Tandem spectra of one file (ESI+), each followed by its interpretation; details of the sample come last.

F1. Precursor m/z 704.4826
1) 55.0546 2
2) 57.0704 8 <C4H9+>
3) 67.0546 5 <C5H7+>
4) 69.0702 8 <C5H9+>
5) 71.0859 7 <C5H11+>
6) 81.0701 12 <C6H9+>
7) 83.0857 11 <C6H11+>
8) 85.1014 4 <C6H13+>
9) 86.0966 5 <C5H12N+>
10) 95.0856 17 <C7H11+>
11) 97.1011 8 <C7H13+>
12) 109.1010 11 <C8H13+>
13) 111.1166 6 <C8H15+>
14) 121.1007 5 <C9H13+>
15) 123.1165 6 <C9H15+>
16) 135.1163 5 <C10H15+>
17) 137.1319 4
18) 149.1324 3
19) 151.1474 2
20) 184.0726 100 <C5H15NO4P+>
21) 265.2509 4
22) 268.2622 2
23) 563.5006 57 <C36H67O4+>
Interpretation: A weak lead: PS 31:0, C37H72NO10P, [M+H-H2O]+. RT = 1475 s

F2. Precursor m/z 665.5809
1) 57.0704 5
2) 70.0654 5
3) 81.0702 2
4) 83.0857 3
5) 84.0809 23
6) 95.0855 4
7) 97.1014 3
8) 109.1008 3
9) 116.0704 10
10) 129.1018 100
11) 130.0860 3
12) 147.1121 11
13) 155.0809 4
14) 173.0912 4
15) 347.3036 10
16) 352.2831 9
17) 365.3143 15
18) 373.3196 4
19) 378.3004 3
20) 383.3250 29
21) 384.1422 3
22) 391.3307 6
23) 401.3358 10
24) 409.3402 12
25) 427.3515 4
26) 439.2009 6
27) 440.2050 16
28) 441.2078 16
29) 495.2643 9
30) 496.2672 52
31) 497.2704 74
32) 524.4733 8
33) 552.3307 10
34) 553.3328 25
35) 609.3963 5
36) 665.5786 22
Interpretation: Ion formula probably C40H77N2O5+. A better scan would help confirm this. RT = 1477 s

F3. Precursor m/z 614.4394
1) 68.0546 13
2) 70.0655 8 <C4H8N+>
3) 76.0397 5 <C2H6NO2+>
4) 82.0267 19 <C2H5NNaO+>
5) 84.0810 26 <C5H10N+>
6) 85.0844 4
7) 104.9618 28 <H2NaO3S+>
8) 115.0865 100
9) 116.0897 6
10) 129.1016 28
11) 147.1125 5
12) 259.2391 4
13) 262.2133 9 <C15H29NNaO+>
14) 276.2279 8
15) 280.2228 48
16) 294.2396 53 <C16H33NNaO2+>
17) 325.1795 17
18) 337.2836 5
19) 338.2873 8 <C21H40NS+>
20) 339.1943 8
21) 342.2056 43 <C16H33NNaO3S+>
22) 352.3026 5 <C22H42NS+>
23) 356.2213 36 <C17H35NNaO3S+>
24) 360.2162 35 <C16H35NNaO4S+>
25) 370.3132 10 <C22H44NOS+>
26) 374.2326 38 <C17H37NNaO4S+>
27) 384.2147 31
28) 389.2372 4
29) 398.2322 27 <C19H37NNaO4S+>
30) 502.3458 7
31) 516.4736 53 <C32H63NNaO2+>
32) 545.7809 4
33) 573.9658 5
34) 578.4161 10
35) 596.4274 45
36) 614.4376 10 <C32H65NNaO6S+ (precursor)>
Interpretation: Ion C32H65NNaO6S+, likely [M+Na]+ of C32H65NO6S; structure open. Likely class: Fatty Acyls. This ion alone may not settle the call. RT = 1479 s

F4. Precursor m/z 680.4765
1) 57.0704 2
2) 439.2013 13 <C26H32O4P+>
3) 495.2639 100 <C30H40O4P+>
4) 551.3265 66 <C34H48O4P+>
5) 607.3890 17 <C38H56O4P+>
Interpretation: [M+NH4]+ of C42H63O4P; best candidate, uncertain: Tris(2,4-di-tert-butylphenyl)phosphate, CC(C)(C)c1ccc(OP(=O)(Oc2ccc(C(C)(C)C)cc2C(C)(C)C)Oc2ccc(C(C)(C)C)cc2C(C)(C)C)c(C(C)(C)C)c1. Likely class: Organic phosphoric acids and derivatives. RT = 1475 s.
Ranked candidates for C42H63O4P [M+NH4]+: Tris(2,4-di-tert-butylphenyl)phosphate, CC(C)(C)c1ccc(OP(=O)(Oc2ccc(C(C)(C)C)cc2C(C)(C)C)Oc2ccc(C(C)(C)C)cc2C(C)(C)C)c(C(C)(C)C)c1 (64%) | none of these (36%)

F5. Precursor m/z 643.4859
1) 70.0655 9 <C4H8N+>
2) 81.0701 3
3) 84.0809 29 <C5H10N+>
4) 89.0600 3
5) 106.0500 3
6) 115.0862 6 <C5H11N2O+>
7) 116.0706 13 <C5H10NO2+>
8) 128.0702 4
9) 129.1018 100 <C6H13N2O+>
10) 133.0856 3
11) 135.1162 3
12) 145.0598 13 <C5H9N2O3+>
13) 147.1123 12 <C6H15N2O2+>
14) 155.0809 4
15) 223.2047 12 <C15H27O+>
16) 252.2313 3
17) 263.2354 3
18) 271.2008 8 <C14H27N2O3+>
19) 280.2258 4
20) 281.2210 14 <C16H29N2O2+>
21) 291.2056 4
22) 299.2316 63 <C16H31N2O3+>
23) 309.2154 13
24) 327.2259 23
25) 345.2380 7 <C17H33N2O5+>
26) 367.2567 6
27) 373.3196 8
28) 378.2989 9 <C23H40NO3+>
29) 391.3295 20
30) 409.3411 53 <C24H45N2O3+>
31) 425.3385 3
32) 427.3499 9
33) 481.3615 11 <C27H49N2O5+>
34) 523.4096 6 <C30H55N2O5+>
35) 591.4728 20
36) 609.4813 70
Interpretation: Ion formula probably C35H67N2O8+. Likely class: Carboxylic acids and derivatives. RT = 1474 s

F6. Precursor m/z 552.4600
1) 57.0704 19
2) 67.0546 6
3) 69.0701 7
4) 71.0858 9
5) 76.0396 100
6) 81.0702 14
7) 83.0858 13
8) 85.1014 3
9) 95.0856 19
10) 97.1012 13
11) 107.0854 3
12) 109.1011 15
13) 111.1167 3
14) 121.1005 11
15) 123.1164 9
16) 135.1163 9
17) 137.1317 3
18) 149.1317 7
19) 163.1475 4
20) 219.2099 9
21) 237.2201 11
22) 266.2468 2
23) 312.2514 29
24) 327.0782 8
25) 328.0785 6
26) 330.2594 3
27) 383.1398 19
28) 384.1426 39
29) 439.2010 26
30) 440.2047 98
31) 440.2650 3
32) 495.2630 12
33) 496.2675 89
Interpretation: Ion C33H62NO5+, likely [M+H]+ of C33H61NO5; structure open. Some main peaks are unassigned, so the spectrum may be mixed. RT = 1473 s

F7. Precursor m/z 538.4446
1) 57.0703 4
2) 67.0546 2
3) 69.0701 4
4) 71.0859 2
5) 76.0396 100 <C2H6NO2+>
6) 77.0430 15
7) 78.0438 3
8) 81.0701 6 <C6H9+>
9) 83.0857 4 <C6H11+>
10) 89.0599 19
11) 95.0855 8 <C7H11+>
12) 97.1011 7 <C7H13+>
13) 107.0857 4 <C8H11+>
14) 109.1010 12 <C8H13+>
15) 110.1043 3
16) 111.1165 2
17) 121.1009 3
18) 122.1042 2
19) 123.1166 4
20) 124.1198 3
21) 133.0854 14
22) 135.1162 7 <C10H15+>
23) 136.1198 3
24) 149.1321 8 <C11H17+>
25) 150.1351 7
26) 205.1950 6 <C15H25+>
27) 206.1980 3
28) 207.2015 2
29) 223.2046 3
30) 224.2094 2
31) 298.2368 6 <C17H32NO3+>
32) 299.2392 15
33) 300.2419 9
Interpretation: [M+H]+ of C32H59NO5; a weak lead is 2-[8-[(Z)-hexadec-9-enoyl]oxytetradecanoylamino]acetic acid, CCCCCCC=CCCCCCCCC(=O)OC(CCCCCC)CCCCCCC(=O)NCC(=O)O or something close to it. Likely class: Carboxylic acids and derivatives. RT = 1477 s

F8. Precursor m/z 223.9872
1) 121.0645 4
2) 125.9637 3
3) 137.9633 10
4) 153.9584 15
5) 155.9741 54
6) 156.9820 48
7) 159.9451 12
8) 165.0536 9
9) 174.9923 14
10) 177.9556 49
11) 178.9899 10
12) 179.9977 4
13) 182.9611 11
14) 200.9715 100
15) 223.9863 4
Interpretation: Likely inorganic or metal-containing ion. RT = 1476 s

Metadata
Organism or sample type: Vibrio lentus
MS platform: Q Exactive Plus
Preparation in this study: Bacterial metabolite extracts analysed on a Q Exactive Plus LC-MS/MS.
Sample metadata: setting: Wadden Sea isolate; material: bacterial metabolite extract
Dataset: microbeMASST submission MPI Bremen
Repository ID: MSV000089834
